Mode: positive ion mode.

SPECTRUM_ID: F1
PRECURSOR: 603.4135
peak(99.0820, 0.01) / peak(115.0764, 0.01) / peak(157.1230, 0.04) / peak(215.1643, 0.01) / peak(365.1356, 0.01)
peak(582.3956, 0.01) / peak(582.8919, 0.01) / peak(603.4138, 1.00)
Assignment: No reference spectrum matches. Formula: undetermined. Small ions: 157.1230 C9H17O2+, 115.0764 C6H11O2+. tR 9.2 min.

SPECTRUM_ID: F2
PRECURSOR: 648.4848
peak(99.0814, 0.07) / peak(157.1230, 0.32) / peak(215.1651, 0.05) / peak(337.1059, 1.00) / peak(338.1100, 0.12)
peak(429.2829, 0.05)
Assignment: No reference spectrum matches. Ranked ion formulas (unconfirmed): C35H70NO7S+ (score 0.34, explains 85%). Small ions: 157.1230 C9H17O2+, 99.0814 C6H11O+. tR 9.6 min.

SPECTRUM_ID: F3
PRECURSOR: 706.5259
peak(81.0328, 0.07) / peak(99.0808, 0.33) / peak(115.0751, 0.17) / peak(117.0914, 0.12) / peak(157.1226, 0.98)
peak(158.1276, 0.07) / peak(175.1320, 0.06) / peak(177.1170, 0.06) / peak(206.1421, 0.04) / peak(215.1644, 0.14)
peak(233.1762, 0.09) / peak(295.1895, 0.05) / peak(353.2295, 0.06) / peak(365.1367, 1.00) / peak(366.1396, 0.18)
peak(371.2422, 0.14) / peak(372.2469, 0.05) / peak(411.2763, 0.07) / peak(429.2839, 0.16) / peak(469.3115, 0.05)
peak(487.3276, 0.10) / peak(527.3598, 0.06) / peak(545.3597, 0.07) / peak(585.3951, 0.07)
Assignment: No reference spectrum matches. Formula: undetermined. Small ions: 157.1226 C9H17O2+, 117.0914 C6H13O2+, 99.0808 C6H11O+. tR 10.0 min.

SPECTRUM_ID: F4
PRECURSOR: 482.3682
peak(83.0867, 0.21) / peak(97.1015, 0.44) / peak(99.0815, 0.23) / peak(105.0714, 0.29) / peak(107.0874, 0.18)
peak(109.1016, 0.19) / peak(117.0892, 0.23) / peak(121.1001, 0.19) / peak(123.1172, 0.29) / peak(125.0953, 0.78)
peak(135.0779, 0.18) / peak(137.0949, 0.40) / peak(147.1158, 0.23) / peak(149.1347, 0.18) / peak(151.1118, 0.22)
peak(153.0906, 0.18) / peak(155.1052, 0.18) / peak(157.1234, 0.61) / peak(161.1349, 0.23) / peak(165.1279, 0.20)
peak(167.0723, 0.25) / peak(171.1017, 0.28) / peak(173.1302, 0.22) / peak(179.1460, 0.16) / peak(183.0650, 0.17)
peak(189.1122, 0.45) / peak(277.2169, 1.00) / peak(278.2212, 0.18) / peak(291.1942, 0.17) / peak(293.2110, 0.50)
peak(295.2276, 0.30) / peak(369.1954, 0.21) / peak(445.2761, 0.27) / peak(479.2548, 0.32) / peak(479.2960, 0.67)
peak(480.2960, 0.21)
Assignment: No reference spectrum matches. Formula: undetermined. Small ions: 165.1279 C11H17O+, 123.1172 C9H15+, 109.1016 C8H13+, 99.0815 C6H11O+, 97.1015 C7H13+. tR 6.0 min.

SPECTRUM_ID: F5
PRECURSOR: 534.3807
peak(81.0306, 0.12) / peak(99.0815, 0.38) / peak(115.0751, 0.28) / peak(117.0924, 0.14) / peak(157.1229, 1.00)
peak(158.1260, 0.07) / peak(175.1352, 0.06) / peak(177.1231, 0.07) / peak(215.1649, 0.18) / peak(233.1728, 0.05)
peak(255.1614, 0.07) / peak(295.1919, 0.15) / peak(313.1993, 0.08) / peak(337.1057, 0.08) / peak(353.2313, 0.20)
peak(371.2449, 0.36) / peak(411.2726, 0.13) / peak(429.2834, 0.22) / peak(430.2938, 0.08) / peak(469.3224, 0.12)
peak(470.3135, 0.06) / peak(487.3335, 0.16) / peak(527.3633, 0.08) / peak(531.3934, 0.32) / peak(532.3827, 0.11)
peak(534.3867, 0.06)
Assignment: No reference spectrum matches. Formula: undetermined. Small ions: 157.1229 C9H17O2+, 99.0815 C6H11O+. tR 8.8 min.

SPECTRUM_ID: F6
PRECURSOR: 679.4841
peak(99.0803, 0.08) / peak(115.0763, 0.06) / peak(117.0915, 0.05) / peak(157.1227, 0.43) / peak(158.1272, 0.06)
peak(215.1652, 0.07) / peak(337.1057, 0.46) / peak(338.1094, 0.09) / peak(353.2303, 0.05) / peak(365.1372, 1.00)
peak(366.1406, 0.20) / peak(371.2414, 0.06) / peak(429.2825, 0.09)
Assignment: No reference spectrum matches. Formula: undetermined. Small ions: 157.1227 C9H17O2+, 117.0915 C6H13O2+, 115.0763 C6H11O2+. tR 9.8 min.

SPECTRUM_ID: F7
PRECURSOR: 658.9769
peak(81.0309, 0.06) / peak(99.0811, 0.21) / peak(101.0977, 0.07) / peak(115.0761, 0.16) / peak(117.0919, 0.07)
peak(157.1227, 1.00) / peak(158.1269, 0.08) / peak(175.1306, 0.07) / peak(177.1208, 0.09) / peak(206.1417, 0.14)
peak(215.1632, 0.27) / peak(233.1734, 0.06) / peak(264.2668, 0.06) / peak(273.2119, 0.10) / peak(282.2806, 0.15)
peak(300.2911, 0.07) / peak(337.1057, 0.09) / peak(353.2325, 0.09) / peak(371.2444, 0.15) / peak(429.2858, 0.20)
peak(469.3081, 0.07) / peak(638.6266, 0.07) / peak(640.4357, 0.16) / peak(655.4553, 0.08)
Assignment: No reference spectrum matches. Formula: undetermined. Small ions: 157.1227 C9H17O2+, 117.0919 C6H13O2+, 115.0761 C6H11O2+, 99.0811 C6H11O+. tR 9.5 min.

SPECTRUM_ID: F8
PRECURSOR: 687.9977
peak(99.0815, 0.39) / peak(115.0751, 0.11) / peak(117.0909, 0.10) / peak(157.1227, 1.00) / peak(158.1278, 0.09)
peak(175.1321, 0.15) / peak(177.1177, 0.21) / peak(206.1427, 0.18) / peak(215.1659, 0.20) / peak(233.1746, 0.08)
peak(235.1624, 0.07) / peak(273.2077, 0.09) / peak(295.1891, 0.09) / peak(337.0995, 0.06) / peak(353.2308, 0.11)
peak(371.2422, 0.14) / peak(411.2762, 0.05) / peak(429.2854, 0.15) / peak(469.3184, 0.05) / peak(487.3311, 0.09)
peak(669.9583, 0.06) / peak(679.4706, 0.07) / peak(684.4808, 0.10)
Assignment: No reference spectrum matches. Formula: undetermined. Small ions: 157.1227 C9H17O2+, 99.0815 C6H11O+. tR 9.8 min.

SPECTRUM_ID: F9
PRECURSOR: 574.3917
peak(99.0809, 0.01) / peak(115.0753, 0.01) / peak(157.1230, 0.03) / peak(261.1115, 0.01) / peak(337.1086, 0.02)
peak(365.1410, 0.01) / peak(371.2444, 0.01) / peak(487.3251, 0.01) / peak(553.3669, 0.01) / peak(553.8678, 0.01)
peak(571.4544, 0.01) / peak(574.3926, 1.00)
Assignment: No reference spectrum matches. Formula: undetermined. Small ions: 157.1230 C9H17O2+, 99.0809 C6H11O+. tR 9.0 min.

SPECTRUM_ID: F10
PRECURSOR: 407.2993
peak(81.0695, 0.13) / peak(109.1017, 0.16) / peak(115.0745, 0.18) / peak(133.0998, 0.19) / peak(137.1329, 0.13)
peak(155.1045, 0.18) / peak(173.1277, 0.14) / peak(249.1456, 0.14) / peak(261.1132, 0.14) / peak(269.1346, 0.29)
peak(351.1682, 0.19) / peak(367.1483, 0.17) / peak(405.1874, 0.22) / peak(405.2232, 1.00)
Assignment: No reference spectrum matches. Formula: undetermined. Small ions: 137.1329 C10H17+, 109.1017 C8H13+, 81.0695 C6H9+. tR 5.6 min.

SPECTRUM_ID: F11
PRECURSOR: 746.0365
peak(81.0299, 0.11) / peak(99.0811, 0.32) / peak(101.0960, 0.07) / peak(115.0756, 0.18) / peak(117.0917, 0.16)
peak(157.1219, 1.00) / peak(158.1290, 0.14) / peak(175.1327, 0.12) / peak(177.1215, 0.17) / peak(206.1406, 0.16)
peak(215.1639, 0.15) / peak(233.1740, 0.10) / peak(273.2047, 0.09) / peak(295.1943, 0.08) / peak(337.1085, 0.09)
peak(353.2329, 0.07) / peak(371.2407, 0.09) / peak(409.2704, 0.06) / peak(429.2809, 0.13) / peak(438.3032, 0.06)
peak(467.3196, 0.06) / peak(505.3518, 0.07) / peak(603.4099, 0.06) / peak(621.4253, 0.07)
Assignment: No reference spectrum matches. Formula: undetermined. Small ions: 117.0917 C6H13O2+, 99.0811 C6H11O+. tR 10.2 min.

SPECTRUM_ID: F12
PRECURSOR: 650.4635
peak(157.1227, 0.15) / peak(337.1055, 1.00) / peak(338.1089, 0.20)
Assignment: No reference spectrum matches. Ranked ion formulas (unconfirmed): C34H68NO8S+ (score 0.38, explains 92%). Small ions: 157.1227 C9H17O2+. tR 9.5 min.

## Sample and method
Source: Homo sapiens
MS platform: maXis
Preparation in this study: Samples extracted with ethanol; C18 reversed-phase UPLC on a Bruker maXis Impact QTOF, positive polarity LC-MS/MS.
Sample: material: feces; clinical group: healthy late preterm infant; method: C18 RP-UPLC maXis Impact positive mode
